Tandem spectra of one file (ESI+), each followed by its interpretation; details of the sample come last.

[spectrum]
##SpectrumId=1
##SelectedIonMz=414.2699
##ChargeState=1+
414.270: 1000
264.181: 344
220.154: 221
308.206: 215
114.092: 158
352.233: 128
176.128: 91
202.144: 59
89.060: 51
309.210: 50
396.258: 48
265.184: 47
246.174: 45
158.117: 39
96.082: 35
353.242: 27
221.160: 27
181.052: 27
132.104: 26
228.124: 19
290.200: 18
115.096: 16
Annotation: Ion C18H40NO9+, likely [M+H]+ of C18H39NO9; structure open. A better scan would help confirm this. tR 0.9 min.
Chance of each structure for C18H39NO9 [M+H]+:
  OCCOCCOCCNCCOCCOCCOCCOCCOCCO 0.14
  OCCOCCOCCN(CCOCCOCCO)CCOCCOCCO 0.08
  not listed 0.78
Fragment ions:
  89.060: C4H9O2+
  114.092: C6H12NO+
  158.117: C8H16NO2+
  176.128: C8H18NO3+
  202.144: C10H20NO3+
  220.154: C10H22NO4+ (C8H18O5 lost)
  264.181: C12H26NO5+ (C6H14O4 lost)
  308.206: C14H30NO6+ (C4H10O3 lost)
  352.233: C16H34NO7+ (C2H6O2 lost)
  396.258: C18H38NO8+ (H2O lost)
  414.270: precursor

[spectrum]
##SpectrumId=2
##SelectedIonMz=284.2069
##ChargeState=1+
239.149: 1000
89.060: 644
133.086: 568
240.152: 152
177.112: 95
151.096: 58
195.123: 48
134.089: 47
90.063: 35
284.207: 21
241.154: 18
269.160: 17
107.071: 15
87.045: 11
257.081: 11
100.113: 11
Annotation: Tentatively 3,6,9,12,15-Pentaoxaheptadecan-1-ol, CCOCCOCCOCCOCCOCCO (C12H26O6, [M+NH4]+). Class: Organooxygen compounds. tR 0.9 min.
Chance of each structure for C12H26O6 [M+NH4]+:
  3,6,9,12,15-Pentaoxaheptadecan-1-ol, CCOCCOCCOCCOCCOCCO 0.55
  not listed 0.45
Fragment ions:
  89.060: C4H9O2+ (C8H21NO4 lost)
  151.096: C6H15O4+ (C6H15NO2 lost)
  195.123: C8H19O5+ (C4H11NO lost)
  239.149: C10H23O6+ (C2H7N lost)
  284.207: precursor

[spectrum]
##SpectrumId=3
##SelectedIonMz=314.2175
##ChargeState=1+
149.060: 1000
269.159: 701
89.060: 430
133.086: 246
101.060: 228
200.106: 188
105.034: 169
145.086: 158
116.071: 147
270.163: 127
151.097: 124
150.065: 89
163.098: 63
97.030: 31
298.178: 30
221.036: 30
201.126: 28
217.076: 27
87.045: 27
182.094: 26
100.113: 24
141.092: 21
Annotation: Best ion formula, uncertain: C13H32NO7+. tR 0.9 min.
Fragment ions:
  89.060: C4H9O2+
  101.060: C5H9O2+
  105.034: C7H5O+
  145.086: C7H13O3+ (C6H19NO4 lost)
  149.060: C9H9O2+ (C4H23NO5 lost)
  151.097: C6H15O4+ (C7H17NO3 lost)
  269.159: C11H25O7+ (C2H7N lost)

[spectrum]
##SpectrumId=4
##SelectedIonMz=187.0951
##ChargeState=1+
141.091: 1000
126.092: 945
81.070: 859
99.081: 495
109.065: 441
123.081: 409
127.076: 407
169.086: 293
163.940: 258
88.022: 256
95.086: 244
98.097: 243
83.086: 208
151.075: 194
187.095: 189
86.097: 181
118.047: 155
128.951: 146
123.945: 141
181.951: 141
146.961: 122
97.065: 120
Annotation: Losses from the precursor: H2O to 169.086, 2 H2O to 151.075, CH2O2 to 141.091. Fragments with one fitting formula: 127.076 C7H11O2+, 126.092 C7H12NO+, 123.081 C8H11O+, 109.065 C7H9O+, 99.081 C6H11O+, 97.065 C6H9O+, 95.086 C7H11+, 83.086 C6H11+, 81.070 C6H9+. tR 0.9 min.

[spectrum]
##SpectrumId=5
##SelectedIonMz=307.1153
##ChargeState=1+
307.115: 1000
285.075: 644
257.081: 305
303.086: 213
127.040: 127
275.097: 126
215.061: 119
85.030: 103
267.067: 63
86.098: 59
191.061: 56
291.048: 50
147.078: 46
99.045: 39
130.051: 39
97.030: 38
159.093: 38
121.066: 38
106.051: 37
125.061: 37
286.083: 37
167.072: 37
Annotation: Ion formula C11H24KO7+; adduct and structure open. This ion alone may not settle the call. tR 0.9 min.

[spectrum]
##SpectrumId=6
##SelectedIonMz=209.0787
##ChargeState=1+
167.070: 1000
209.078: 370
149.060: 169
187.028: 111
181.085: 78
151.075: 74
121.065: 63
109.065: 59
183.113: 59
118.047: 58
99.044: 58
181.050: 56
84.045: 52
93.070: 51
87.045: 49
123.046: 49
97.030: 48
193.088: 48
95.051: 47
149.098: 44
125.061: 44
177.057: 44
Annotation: Best ion formula, uncertain: C9H14NaO4+. A better scan would help confirm this. tR 0.9 min.
Fragment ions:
  93.070: C7H9+ (C2H5NaO4 lost)
  99.044: C5H7O2+ (C4H7NaO2 lost)
  109.065: C7H9O+ (C2H5NaO3 lost)
  121.065: C8H9O+ (CH5NaO3 lost)
  149.060: C9H9O2+ (H5NaO2 lost)
  151.075: C9H11O2+ (H3NaO2 lost)
  167.070: C9H11O3+ (H3NaO lost)
  209.078: precursor

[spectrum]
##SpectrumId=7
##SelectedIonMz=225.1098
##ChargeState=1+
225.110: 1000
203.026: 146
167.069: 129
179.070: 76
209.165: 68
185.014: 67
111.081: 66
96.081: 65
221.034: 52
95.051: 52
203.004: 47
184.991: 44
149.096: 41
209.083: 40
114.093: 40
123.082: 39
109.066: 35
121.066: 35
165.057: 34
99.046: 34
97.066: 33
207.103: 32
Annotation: Fragments with one fitting formula: 111.081 C7H11O+, 96.081 C6H10N+. tR 0.9 min.

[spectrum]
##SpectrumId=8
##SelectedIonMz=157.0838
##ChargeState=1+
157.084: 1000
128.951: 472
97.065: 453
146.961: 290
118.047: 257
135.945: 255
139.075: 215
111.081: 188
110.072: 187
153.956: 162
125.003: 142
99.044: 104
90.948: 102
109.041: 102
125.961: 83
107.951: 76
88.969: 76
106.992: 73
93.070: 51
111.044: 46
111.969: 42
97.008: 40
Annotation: Best ion formula, uncertain: C6H14NaO3+. The call may need more than this one scan. tR 0.9 min.

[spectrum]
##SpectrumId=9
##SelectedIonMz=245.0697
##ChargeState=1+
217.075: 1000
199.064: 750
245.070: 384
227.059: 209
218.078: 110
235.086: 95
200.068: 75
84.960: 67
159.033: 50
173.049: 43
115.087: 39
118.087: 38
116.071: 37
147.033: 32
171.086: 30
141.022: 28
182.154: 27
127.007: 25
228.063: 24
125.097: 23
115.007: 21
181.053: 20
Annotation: Reads as metal adduct ion. tR 0.9 min.

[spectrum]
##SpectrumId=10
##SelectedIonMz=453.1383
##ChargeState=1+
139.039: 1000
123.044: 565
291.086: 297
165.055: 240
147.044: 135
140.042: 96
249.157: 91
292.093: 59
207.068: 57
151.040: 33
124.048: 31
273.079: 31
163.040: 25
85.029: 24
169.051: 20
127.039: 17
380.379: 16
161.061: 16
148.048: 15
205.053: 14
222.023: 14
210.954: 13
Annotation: Tentatively Catechin 7-O-glucopyranoside, OCC1OC(Oc2cc(O)c3c(c2)OC(c2ccc(O)c(O)c2)C(O)C3)C(O)C(O)C1O or a related isomer (C21H24O11, [M+H]+). Class: Flavonoids. tR 0.9 min.
Chance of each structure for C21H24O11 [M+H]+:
  Catechin 7-O-glucopyranoside, OCC1OC(Oc2cc(O)c3c(c2)OC(c2ccc(O)c(O)c2)C(O)C3)C(O)C(O)C1O 0.50
  Catechin-5-O-glucoside, OCC1OC(Oc2cc(O)cc3c2CC(O)C(c2ccc(O)c(O)c2)O3)C(O)C(O)C1O 0.17
  Catechin 4'-O-glucopyranoside, OCC1OC(Oc2ccc(C3Oc4cc(O)cc(O)c4CC3O)cc2O)C(O)C(O)C1O 0.07
  Catechin 3'-glucoside, OCC1OC(Oc2cc(C3Oc4cc(O)cc(O)c4CC3O)ccc2O)C(O)C(O)C1O 0.05
  not listed 0.21
Fragment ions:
  123.044: C7H7O2+
  139.039: C7H7O3+
  147.044: C9H7O2+
  165.055: C9H9O3+
  291.086: C15H15O6+ (C6H10O5 lost)

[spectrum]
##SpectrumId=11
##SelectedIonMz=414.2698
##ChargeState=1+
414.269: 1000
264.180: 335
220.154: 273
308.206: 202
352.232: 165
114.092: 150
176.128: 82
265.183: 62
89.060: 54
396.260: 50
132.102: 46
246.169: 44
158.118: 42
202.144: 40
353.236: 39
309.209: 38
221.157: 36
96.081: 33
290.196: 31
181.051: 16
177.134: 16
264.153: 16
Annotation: Ion C18H40NO9+, likely [M+H]+ of C18H39NO9; structure open. tR 0.9 min.
Chance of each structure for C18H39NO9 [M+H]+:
  OCCOCCOCCNCCOCCOCCOCCOCCOCCO 0.19
  OCCOCCOCCN(CCOCCOCCO)CCOCCOCCO 0.11
  OCCOCCOCCOCCOCCN(CCOCCO)CCOCCO (in silico) 0.03
  not listed 0.67
Fragment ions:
  89.060: C4H9O2+
  96.081: C6H10N+
  114.092: C6H12NO+
  132.102: C6H14NO2+
  158.118: C8H16NO2+
  176.128: C8H18NO3+
  202.144: C10H20NO3+
  220.154: C10H22NO4+ (C8H18O5 lost)
  264.180: C12H26NO5+ (C6H14O4 lost)
  308.206: C14H30NO6+ (C4H10O3 lost)
  352.232: C16H34NO7+ (C2H6O2 lost)
  396.260: C18H38NO8+ (H2O lost)
  414.269: precursor

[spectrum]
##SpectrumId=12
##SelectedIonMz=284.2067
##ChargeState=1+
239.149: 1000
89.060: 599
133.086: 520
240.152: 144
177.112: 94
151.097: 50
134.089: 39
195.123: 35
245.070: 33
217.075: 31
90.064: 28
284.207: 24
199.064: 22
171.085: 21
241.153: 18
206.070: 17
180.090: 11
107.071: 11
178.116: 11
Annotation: Tentatively 3,6,9,12,15-Pentaoxaheptadecan-1-ol, CCOCCOCCOCCOCCOCCO (C12H26O6, [M+NH4]+). Class: Organooxygen compounds. tR 1.0 min.
Chance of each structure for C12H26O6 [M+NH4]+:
  3,6,9,12,15-Pentaoxaheptadecan-1-ol, CCOCCOCCOCCOCCOCCO 0.55
  not listed 0.45
Fragment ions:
  89.060: C4H9O2+ (C8H21NO4 lost)
  151.097: C6H15O4+ (C6H15NO2 lost)
  239.149: C10H23O6+ (C2H7N lost)
  284.207: precursor

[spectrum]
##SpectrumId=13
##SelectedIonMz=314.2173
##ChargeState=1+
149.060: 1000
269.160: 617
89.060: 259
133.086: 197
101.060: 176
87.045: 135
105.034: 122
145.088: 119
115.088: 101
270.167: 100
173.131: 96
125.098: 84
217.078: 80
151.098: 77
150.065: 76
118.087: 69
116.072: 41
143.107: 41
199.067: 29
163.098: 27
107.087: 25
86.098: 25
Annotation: Best ion formula, uncertain: C13H32NO7+. tR 1.0 min.
Fragment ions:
  87.045: C4H7O2+
  89.060: C4H9O2+
  101.060: C5H9O2+
  105.034: C7H5O+
  143.107: C8H15O2+ (C5H17NO5 lost)
  149.060: C9H9O2+ (C4H23NO5 lost)
  269.160: C11H25O7+ (C2H7N lost)

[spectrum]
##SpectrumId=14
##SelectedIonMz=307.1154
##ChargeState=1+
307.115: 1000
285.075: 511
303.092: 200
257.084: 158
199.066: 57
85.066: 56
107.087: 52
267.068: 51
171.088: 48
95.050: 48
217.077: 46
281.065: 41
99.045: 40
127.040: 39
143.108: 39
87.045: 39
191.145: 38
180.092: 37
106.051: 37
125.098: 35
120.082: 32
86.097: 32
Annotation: Ion formula C11H24KO7+; adduct and structure open. This ion alone may not settle the call. tR 1.0 min.

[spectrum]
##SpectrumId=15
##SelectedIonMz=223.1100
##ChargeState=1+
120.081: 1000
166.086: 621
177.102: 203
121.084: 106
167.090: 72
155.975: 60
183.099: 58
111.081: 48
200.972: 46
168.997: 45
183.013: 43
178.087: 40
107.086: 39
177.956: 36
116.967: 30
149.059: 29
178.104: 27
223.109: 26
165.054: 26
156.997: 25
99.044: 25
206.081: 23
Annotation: Tentatively Glycyl-phenylalanine, NCC(=O)NC(Cc1ccccc1)C(=O)O or a related isomer (C11H14N2O3, [M+H]+). tR 1.0 min.
Chance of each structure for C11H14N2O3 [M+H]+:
  Glycyl-phenylalanine, NCC(=O)NC(Cc1ccccc1)C(=O)O 0.11
  not listed 0.89
Fragment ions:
  111.081: C7H11O+ (C4H4N2O2 lost)
  120.081: C8H10N+ (C3H5NO3 lost)
  166.086: C9H12NO2+ (C2H3NO lost)
  177.102: C10H13N2O+ (CH2O2 lost)
  223.109: precursor

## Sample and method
Listed for the study as a whole: Homo sapiens, environmental samples
MS platform: Orbitrap (Q-Exactive)
Preparation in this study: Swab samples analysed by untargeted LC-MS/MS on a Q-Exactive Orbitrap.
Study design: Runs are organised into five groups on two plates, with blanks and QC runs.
Sample metadata: material: swab
